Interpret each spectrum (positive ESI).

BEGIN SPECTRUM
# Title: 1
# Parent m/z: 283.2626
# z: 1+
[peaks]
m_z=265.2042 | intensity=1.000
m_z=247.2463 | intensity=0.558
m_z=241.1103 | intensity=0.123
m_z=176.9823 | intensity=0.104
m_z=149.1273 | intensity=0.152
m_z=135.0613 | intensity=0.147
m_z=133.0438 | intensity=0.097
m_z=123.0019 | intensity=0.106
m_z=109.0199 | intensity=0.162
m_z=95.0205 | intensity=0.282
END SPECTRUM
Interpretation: The ion is C18H35O2+. A better scan would help confirm this. Some main peaks are unassigned, so the spectrum may be mixed. Eluted at 2100 s. Collision energy 35.

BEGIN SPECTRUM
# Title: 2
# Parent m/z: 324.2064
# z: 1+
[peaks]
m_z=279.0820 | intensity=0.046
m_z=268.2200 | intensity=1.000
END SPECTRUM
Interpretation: Tentative composition C20H26N3O+. A better scan would help confirm this. Some main peaks are unassigned, so the spectrum may be mixed. Eluted at 2084 s. Collision energy 35.

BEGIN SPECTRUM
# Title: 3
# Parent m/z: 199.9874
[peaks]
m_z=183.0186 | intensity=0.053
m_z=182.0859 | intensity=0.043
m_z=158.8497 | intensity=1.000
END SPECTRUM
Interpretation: Reads as inorganic or metal-containing ion. A better scan would help confirm this. Eluted at 2222 s. Collision energy 35.

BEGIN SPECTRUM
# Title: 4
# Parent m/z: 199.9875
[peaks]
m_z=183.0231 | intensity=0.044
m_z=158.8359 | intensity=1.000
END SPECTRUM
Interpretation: Reads as inorganic or metal-containing ion. A better scan would help confirm this. Eluted at 2475 s. Collision energy 35.

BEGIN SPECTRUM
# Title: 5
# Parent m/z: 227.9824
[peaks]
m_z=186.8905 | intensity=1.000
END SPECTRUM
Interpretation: Reads as inorganic or metal-containing ion. Eluted at 2180 s. Collision energy 35.

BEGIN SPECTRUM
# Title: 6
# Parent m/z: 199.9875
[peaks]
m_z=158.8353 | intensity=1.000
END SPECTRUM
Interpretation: Reads as inorganic or metal-containing ion. A better scan would help confirm this. Eluted at 2294 s. Collision energy 35.

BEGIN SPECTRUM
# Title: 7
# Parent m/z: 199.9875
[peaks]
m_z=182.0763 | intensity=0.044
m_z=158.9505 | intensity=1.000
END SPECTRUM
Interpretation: Reads as inorganic or metal-containing ion. A better scan would help confirm this. Eluted at 2578 s. Collision energy 35.

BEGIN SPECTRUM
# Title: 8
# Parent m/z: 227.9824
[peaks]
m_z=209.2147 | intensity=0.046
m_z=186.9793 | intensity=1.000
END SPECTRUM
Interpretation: Reads as inorganic or metal-containing ion. Eluted at 2050 s. Collision energy 35.

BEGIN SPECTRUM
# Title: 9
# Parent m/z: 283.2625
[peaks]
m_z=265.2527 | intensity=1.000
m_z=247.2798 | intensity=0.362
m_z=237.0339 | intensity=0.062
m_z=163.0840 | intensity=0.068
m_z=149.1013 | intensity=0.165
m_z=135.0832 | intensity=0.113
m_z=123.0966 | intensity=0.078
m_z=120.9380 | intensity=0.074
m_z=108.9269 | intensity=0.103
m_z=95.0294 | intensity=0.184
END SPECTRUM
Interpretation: Tentatively the lipid FA 18:1 (C18H34O2, [M+H]+). Eluted at 2283 s. Collision energy 35.
Peak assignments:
  265.2527 C18H33O+ (H2O lost)

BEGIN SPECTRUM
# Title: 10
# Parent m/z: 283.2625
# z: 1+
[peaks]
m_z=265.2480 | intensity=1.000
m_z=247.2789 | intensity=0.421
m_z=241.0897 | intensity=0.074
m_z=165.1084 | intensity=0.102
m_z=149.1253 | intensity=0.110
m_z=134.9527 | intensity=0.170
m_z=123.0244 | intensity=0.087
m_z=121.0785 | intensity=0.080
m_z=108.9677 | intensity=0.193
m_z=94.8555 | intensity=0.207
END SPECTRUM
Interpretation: Tentative composition C18H35O2+. Some main peaks are unassigned, so the spectrum may be mixed. Eluted at 2518 s. Collision energy 35.

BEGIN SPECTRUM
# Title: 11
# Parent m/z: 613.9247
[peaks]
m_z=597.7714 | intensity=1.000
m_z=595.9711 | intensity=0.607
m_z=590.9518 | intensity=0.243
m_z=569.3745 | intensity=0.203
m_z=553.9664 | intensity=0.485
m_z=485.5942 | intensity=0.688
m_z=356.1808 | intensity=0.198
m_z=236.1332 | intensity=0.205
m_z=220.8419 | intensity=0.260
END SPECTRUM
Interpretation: Reads as inorganic or metal-containing ion. The spectrum may be mixed. Eluted at 2133 s. Collision energy 35.

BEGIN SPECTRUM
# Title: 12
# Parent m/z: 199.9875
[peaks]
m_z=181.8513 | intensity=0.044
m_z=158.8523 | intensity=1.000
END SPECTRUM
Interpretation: Reads as inorganic or metal-containing ion. A better scan would help confirm this. The spectrum may be mixed. Eluted at 2646 s. Collision energy 35.

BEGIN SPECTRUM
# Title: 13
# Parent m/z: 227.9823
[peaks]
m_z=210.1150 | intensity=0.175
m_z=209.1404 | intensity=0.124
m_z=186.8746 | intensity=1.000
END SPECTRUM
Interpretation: Reads as inorganic or metal-containing ion. A better scan would help confirm this. Eluted at 2220 s. Collision energy 35.

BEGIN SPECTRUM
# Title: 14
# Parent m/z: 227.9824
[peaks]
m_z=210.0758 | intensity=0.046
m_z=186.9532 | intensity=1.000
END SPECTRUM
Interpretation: Reads as inorganic or metal-containing ion. A better scan would help confirm this. Eluted at 2319 s. Collision energy 35.

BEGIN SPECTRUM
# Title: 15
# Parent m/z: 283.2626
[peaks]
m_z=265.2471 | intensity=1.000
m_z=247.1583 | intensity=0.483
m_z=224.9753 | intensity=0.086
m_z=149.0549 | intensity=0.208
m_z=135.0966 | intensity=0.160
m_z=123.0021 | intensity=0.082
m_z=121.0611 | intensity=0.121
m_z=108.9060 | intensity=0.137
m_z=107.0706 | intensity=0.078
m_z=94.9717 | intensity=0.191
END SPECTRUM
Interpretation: Tentative composition C18H35O2+. Some main peaks are unassigned, so the spectrum may be mixed. Eluted at 2229 s. Collision energy 35.

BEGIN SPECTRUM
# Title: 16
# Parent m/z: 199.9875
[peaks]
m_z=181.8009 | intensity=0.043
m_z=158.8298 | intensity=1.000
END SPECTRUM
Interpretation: Reads as inorganic or metal-containing ion. The spectrum may be mixed. Eluted at 2753 s. Collision energy 35.

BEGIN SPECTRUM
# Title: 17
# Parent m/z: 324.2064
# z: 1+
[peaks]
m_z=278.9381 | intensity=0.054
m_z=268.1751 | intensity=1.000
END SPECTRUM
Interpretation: Tentative composition C20H26N3O+. A better scan would help confirm this. Some main peaks are unassigned, so the spectrum may be mixed. Eluted at 2061 s. Collision energy 35.

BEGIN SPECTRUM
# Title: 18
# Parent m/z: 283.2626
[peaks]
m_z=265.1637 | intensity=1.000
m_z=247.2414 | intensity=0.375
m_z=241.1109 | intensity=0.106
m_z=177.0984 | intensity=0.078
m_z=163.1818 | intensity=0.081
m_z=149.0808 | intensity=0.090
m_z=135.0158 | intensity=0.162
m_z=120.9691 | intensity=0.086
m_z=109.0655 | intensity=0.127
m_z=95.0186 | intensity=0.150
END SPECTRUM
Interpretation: Tentative composition C18H35O2+. Some main peaks are unassigned, so the spectrum may be mixed. Eluted at 2382 s. Collision energy 35.

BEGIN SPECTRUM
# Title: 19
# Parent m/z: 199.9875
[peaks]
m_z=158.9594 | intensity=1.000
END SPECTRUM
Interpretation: Reads as inorganic or metal-containing ion. A better scan would help confirm this. Eluted at 2423 s. Collision energy 35.

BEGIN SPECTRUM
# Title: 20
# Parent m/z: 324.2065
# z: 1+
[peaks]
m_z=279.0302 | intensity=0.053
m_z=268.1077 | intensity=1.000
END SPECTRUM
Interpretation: Tentative composition C20H26N3O+. A better scan would help confirm this. Some main peaks are unassigned, so the spectrum may be mixed. Eluted at 2086 s. Collision energy 35.

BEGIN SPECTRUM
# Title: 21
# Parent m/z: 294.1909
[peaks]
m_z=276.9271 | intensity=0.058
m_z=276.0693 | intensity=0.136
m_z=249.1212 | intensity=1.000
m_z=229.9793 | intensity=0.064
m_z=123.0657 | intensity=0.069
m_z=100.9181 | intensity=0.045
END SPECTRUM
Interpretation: Ranked ion formulas (unconfirmed): C13H28NO6+ (33% of fragment height). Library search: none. The spectrum may be mixed. Eluted at 2807 s. Collision energy 35.

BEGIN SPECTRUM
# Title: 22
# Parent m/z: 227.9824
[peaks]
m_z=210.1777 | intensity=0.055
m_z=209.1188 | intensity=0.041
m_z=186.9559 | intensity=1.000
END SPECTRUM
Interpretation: Ranked ion formulas (unconfirmed): C6H8Cl2NO4+ (59% of fragment height). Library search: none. Eluted at 2462 s. Collision energy 35.

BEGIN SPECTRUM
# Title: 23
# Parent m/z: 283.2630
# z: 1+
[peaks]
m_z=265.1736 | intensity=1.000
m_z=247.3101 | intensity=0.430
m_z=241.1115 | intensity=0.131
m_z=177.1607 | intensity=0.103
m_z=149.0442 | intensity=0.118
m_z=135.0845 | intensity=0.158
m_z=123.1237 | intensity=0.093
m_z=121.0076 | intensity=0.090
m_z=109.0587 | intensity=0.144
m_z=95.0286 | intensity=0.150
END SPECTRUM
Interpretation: Tentative composition C18H35O2+. Some main peaks are unassigned, so the spectrum may be mixed. Eluted at 2437 s. Collision energy 35.

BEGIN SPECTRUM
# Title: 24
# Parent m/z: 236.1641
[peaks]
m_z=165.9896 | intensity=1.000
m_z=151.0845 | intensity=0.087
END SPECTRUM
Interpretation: Tentative composition C14H22NO2+. A better scan would help confirm this. Some main peaks are unassigned, so the spectrum may be mixed. Eluted at 2290 s. Collision energy 35.

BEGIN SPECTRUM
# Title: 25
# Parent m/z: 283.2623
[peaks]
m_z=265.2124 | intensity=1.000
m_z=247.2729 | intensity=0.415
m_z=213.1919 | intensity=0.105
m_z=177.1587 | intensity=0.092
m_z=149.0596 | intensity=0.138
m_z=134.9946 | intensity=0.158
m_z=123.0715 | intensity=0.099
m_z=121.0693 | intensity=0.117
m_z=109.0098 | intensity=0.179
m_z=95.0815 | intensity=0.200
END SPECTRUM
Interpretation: The ion is C18H35O2+. A better scan would help confirm this. Some main peaks are unassigned, so the spectrum may be mixed. Eluted at 2204 s. Collision energy 35.

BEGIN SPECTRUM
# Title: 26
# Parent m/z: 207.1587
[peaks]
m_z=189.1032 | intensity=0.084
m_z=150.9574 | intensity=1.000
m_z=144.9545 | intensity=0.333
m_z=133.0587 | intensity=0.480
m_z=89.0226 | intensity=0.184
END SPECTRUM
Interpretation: Tentative composition C10H23O4+. A better scan would help confirm this. Some main peaks are unassigned, so the spectrum may be mixed. Eluted at 2546 s. Collision energy 35.

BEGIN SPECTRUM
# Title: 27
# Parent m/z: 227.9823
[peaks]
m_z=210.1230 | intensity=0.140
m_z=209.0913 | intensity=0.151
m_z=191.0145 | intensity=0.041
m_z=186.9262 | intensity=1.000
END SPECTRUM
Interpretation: Reads as inorganic or metal-containing ion. A better scan would help confirm this. Eluted at 2029 s. Collision energy 35.

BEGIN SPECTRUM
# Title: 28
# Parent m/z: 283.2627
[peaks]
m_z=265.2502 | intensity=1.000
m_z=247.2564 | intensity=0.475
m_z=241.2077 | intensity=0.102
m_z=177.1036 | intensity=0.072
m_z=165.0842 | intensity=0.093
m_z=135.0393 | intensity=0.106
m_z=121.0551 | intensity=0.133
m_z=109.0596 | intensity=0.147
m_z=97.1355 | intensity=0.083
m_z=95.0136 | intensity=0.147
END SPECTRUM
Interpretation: Tentative composition C18H35O2+. Eluted at 2460 s. Collision energy 35.

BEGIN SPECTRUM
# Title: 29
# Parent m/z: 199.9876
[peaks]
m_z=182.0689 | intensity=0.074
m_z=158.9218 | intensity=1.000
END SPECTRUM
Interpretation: Reads as inorganic or metal-containing ion. A better scan would help confirm this. Eluted at 2498 s. Collision energy 35.

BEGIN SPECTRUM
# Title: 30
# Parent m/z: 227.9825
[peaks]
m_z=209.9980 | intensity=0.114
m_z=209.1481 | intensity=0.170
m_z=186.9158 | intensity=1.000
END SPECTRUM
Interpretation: Reads as inorganic or metal-containing ion. A better scan would help confirm this. Eluted at 2248 s. Collision energy 35.

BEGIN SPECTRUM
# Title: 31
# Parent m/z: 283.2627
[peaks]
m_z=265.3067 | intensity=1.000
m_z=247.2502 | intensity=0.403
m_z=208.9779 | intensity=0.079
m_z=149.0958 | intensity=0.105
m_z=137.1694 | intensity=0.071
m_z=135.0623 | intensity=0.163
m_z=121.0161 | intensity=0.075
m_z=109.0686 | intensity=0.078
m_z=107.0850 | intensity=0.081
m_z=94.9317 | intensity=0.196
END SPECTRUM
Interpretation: Tentative composition C18H35O2+. A better scan would help confirm this. Some main peaks are unassigned, so the spectrum may be mixed. Eluted at 2703 s. Collision energy 35.

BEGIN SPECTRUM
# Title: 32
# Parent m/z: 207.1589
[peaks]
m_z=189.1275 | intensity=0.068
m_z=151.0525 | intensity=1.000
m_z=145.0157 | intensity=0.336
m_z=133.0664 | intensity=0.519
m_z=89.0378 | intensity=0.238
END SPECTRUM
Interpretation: Tentative composition C10H23O4+. A better scan would help confirm this. Some main peaks are unassigned, so the spectrum may be mixed. Eluted at 2654 s. Collision energy 35.

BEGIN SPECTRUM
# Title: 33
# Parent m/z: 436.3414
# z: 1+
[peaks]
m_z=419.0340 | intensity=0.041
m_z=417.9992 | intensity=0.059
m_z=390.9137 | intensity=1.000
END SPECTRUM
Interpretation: Tentative composition C26H46NO4+. Some main peaks are unassigned, so the spectrum may be mixed. Eluted at 2642 s. Collision energy 35.

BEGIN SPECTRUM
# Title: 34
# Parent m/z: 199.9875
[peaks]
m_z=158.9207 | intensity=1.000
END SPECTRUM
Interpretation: Reads as inorganic or metal-containing ion. A better scan would help confirm this. The spectrum may be mixed. Eluted at 2171 s. Collision energy 35.

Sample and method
Acquired on: LTQ-FT (Thermo Fisher Scientific)
This injection: blank or medium control
Dataset: LC-MS analysis of parsley
Accession: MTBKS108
